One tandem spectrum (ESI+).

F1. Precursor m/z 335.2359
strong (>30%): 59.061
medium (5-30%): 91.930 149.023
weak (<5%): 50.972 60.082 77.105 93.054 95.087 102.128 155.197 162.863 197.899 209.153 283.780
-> Formula candidates: C19H31N2O3+ 0.09. By mass alone: 59.061 C2H7N2+. RT 2.6 min.

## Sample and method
Species: Homo sapiens
MS platform: Q-Exactive
Study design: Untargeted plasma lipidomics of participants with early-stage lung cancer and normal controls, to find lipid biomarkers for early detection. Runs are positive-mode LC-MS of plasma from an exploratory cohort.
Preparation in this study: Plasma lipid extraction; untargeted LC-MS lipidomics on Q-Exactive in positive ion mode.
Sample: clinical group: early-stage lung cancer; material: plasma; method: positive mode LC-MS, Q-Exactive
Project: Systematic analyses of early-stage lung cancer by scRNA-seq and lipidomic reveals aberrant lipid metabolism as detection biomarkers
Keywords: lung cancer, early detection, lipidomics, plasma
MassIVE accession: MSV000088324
